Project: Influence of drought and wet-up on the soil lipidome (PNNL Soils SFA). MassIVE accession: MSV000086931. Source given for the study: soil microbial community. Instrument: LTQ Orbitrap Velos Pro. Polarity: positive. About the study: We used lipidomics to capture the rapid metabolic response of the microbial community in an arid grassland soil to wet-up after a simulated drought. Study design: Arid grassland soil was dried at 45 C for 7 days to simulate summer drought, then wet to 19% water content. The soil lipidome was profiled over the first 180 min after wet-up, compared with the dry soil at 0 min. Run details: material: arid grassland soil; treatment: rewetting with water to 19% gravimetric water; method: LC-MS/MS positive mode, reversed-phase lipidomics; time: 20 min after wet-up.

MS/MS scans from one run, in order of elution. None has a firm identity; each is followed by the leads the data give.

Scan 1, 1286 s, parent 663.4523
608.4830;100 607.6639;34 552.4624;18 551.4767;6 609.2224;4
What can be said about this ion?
Ion formula C42H64O4P+; adduct and structure open. This scan alone may not settle the call.

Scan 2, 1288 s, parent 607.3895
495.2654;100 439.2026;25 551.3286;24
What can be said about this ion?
Ion C38H56O4P+, likely [M+H]+ of C38H55O4P; structure open. Likely class: Organic phosphoric acids and derivatives. (p = 0.88).
Possible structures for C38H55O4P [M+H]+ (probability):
0.16 CC(C)(C)c1ccc(OP(=O)(Oc2ccc(C(C)(C)C)cc2C(C)(C)C)Oc2ccc(C(C)(C)C)cc2C(C)(C)C)cc1 (in silico)
0.04 (2-tert-butylphenyl) bis(2,4-ditert-butylphenyl) phosphate, CC(C)(C)c1ccc(OP(=O)(Oc2ccccc2C(C)(C)C)Oc2ccc(C(C)(C)C)cc2C(C)(C)C)c(C(C)(C)C)c1
0.80 something else
Peaks:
551.3286 C34H48O4P+
495.2654 C30H40O4P+
439.2026 C26H32O4P+

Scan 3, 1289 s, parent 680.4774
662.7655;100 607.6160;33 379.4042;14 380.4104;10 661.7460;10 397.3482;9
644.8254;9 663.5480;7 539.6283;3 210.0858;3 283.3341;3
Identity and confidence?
Tentative composition C42H67NO4P+. This ion alone may not settle the call. Some main peaks are unassigned, so the spectrum may be mixed.

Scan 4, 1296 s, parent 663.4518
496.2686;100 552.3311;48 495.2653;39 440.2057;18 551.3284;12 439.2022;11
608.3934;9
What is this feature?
Ion formula C42H64O4P+; adduct and structure open. Some main peaks are unassigned, so the spectrum may be mixed.

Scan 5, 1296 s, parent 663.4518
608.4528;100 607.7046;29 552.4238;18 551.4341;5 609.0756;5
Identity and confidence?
Ion formula C42H64O4P+; adduct and structure open. This scan alone may not settle the call. Some main peaks are unassigned, so the spectrum may be mixed.

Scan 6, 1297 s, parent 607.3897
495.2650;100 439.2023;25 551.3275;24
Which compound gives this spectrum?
Ion C38H56O4P+, likely [M+H]+ of C38H55O4P; structure open. Likely class: Organic phosphoric acids and derivatives. (p = 0.88).
Possible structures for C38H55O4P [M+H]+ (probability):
0.16 CC(C)(C)c1ccc(OP(=O)(Oc2ccc(C(C)(C)C)cc2C(C)(C)C)Oc2ccc(C(C)(C)C)cc2C(C)(C)C)cc1 (in silico)
0.04 (2-tert-butylphenyl) bis(2,4-ditert-butylphenyl) phosphate, CC(C)(C)c1ccc(OP(=O)(Oc2ccccc2C(C)(C)C)Oc2ccc(C(C)(C)C)cc2C(C)(C)C)c(C(C)(C)C)c1
0.80 something else
Peaks:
551.3275 C34H48O4P+
495.2650 C30H40O4P+
439.2023 C26H32O4P+

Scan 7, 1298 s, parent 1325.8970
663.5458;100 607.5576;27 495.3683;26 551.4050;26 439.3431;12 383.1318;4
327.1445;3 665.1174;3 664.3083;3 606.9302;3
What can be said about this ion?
Ion formula C84H127O8P2+; adduct and structure open. This ion alone may not settle the call. Some main peaks are unassigned, so the spectrum may be mixed.

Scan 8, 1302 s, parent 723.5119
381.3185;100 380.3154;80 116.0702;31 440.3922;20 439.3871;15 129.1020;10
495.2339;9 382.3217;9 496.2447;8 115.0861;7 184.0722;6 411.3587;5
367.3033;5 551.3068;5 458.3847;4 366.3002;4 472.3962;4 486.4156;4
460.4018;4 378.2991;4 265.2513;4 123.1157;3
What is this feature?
Small ions: 129.1020 C6H13N2O+, 116.0702 C5H10NO2+, 115.0861 C5H11N2O+. No confident formula. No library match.

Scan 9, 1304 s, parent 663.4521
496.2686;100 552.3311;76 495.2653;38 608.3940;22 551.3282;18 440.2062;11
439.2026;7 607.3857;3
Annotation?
Ion formula C42H64O4P+; adduct and structure open.

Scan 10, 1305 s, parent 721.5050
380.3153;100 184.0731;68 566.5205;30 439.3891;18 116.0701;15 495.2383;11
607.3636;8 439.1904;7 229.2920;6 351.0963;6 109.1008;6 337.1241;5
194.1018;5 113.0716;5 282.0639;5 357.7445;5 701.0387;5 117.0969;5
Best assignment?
Small ions: 116.0701 C5H10NO2+, 109.1008 C8H13+. No confident formula. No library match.

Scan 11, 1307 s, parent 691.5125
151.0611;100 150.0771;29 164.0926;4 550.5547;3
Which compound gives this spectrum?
Small ions: 151.0611 C6H7N4O+, 150.0771 C6H8N5+. No confident formula. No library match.

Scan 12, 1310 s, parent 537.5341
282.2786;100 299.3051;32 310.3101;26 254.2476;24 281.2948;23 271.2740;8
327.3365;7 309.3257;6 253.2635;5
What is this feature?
Tentatively N-[2-(hexadecanoylamino)ethyl]hexadecanamide, CCCCCCCCCCCCCCCC(=O)NCCNC(=O)CCCCCCCCCCCCCCC or a related isomer (C34H68N2O2, [M+H]+). Likely class: Fatty Acyls. (p = 0.57).
Possible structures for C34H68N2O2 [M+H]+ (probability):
0.57 N-[2-(hexadecanoylamino)ethyl]hexadecanamide, CCCCCCCCCCCCCCCC(=O)NCCNC(=O)CCCCCCCCCCCCCCC
0.04 CCCCCCCCCCCCCCCCCC(=O)NCCNC(=O)CCCCCCCCCCCCC (in silico)
0.39 something else
Peaks:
327.3365 C20H43N2O+
310.3101 C20H40NO+
309.3257 C20H41N2+
299.3051 C18H39N2O+
282.2786 C18H36NO+
281.2948 C18H37N2+
271.2740 C16H35N2O+
254.2476 C16H32NO+
253.2635 C16H33N2+

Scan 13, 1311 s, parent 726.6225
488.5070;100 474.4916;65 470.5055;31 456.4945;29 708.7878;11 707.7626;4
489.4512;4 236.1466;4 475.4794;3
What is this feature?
Ion formula C43H84NO7+; adduct and structure open. This scan alone may not settle the call.

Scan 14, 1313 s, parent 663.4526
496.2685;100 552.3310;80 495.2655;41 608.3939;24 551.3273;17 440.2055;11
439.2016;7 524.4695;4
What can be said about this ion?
Ion formula C42H64O4P+; adduct and structure open.

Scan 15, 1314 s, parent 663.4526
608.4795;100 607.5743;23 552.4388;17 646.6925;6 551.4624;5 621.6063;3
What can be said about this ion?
Ion formula C42H64O4P+; adduct and structure open. This scan alone may not settle the call.
